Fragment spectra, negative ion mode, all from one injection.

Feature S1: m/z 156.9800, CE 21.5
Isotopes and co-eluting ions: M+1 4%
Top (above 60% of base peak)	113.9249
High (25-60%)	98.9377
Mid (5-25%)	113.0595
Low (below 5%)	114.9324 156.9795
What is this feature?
Likely inorganic or metal-containing ion. RT 15.5 min.

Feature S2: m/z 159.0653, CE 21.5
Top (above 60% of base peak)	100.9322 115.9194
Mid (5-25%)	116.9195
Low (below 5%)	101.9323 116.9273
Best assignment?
Likely inorganic or metal-containing ion. The spectrum may be mixed. RT 15.5 min.

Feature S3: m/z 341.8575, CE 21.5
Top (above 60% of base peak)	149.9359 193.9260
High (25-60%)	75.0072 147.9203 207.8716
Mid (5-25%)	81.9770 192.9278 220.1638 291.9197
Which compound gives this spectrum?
Likely inorganic or metal-containing ion. RT 15.5 min.

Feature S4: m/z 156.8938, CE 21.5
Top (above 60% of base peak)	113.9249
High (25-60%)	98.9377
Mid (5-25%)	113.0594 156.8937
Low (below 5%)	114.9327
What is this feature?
Likely inorganic or metal-containing ion. The spectrum may be mixed. RT 15.5 min.

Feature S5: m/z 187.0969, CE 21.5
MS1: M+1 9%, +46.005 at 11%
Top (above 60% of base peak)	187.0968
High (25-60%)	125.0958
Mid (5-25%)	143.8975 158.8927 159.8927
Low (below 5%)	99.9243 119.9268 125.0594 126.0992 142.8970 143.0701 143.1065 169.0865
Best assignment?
Likely inorganic or metal-containing ion. A better scan would help confirm this. RT 15.5 min.

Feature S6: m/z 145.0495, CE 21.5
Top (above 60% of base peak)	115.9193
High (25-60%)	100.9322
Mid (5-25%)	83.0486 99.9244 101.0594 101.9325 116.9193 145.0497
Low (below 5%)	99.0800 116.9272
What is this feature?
Likely inorganic or metal-containing ion. The spectrum may be mixed. RT 15.5 min.

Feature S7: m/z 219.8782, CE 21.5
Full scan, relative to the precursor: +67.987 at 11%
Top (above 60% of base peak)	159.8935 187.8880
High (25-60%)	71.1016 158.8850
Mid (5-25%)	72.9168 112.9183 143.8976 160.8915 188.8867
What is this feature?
Likely inorganic or metal-containing ion. RT 15.5 min.

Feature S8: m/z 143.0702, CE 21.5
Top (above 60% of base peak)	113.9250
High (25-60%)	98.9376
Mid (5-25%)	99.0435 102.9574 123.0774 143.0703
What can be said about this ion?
Likely inorganic or metal-containing ion. A better scan would help confirm this. The spectrum may be mixed. RT 15.5 min.

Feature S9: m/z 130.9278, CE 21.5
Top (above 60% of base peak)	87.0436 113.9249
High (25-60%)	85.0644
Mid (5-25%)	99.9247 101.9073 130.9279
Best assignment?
Likely inorganic or metal-containing ion. The spectrum may be mixed. RT 15.5 min.

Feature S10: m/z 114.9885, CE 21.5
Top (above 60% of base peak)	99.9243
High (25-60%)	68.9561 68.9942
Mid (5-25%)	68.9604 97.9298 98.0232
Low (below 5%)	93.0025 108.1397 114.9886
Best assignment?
Likely inorganic or metal-containing ion. The spectrum may be mixed. RT 15.5 min.

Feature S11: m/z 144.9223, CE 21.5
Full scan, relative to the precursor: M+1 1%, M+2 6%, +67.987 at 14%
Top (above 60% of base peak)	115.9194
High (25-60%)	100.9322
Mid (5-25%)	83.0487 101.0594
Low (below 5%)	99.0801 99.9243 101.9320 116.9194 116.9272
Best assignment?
Likely inorganic or metal-containing ion. RT 15.5 min.

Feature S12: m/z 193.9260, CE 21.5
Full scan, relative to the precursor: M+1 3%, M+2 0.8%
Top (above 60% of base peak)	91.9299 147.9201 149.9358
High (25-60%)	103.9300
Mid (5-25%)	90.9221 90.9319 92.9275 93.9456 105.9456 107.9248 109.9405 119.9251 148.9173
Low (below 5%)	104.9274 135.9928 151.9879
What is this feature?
Likely inorganic or metal-containing ion. RT 15.5 min.

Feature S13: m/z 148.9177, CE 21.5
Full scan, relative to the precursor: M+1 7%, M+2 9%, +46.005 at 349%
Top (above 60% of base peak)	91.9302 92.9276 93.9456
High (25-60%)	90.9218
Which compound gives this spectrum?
Likely inorganic or metal-containing ion. RT 15.5 min.

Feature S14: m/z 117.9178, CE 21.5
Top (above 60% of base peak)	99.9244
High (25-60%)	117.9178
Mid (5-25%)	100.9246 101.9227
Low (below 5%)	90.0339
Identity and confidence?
Likely inorganic or metal-containing ion. A better scan would help confirm this. The spectrum may be mixed. RT 15.6 min.

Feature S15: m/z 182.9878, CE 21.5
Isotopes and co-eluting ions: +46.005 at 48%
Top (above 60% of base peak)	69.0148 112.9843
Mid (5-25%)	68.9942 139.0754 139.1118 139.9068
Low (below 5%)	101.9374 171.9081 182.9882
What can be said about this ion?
Likely inorganic or metal-containing ion. A better scan would help confirm this. RT 15.6 min.

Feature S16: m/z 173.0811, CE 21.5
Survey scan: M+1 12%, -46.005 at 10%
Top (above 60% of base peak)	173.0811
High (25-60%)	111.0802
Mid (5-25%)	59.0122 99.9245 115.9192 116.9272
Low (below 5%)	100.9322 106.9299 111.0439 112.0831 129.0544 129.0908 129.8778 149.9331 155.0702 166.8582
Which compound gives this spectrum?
Likely inorganic or metal-containing ion. A better scan would help confirm this. RT 15.6 min.

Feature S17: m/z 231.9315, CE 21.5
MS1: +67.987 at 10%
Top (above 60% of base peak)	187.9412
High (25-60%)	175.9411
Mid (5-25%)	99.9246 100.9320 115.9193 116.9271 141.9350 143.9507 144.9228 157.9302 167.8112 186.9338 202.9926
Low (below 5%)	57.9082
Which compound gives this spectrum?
Likely inorganic or metal-containing ion. RT 15.6 min.

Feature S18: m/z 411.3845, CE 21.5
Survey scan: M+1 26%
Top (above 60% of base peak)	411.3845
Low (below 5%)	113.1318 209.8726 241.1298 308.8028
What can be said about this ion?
Tentative composition C26H51O3-. A better scan would help confirm this. RT 15.6 min.

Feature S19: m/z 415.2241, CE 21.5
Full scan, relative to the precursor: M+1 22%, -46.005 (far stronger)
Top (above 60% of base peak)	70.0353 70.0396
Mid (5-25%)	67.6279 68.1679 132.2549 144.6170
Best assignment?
Tentative composition C23H31N2O5-. Another ion of the same compound would help confirm this. Much of the strong signal is not assigned to this ion. RT 15.6 min.

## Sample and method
Source: Solanum lycopersicum
Instrument: Thermo Q Exactive Plus Orbitrap
Preparation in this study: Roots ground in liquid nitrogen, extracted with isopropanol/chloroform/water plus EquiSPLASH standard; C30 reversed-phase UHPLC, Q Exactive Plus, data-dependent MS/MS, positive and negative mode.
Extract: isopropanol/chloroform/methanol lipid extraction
Treatment: control (no waterlogging)
Method: C30 reversed phase, negative mode
Strain: Moneymaker
Material: roots
Title: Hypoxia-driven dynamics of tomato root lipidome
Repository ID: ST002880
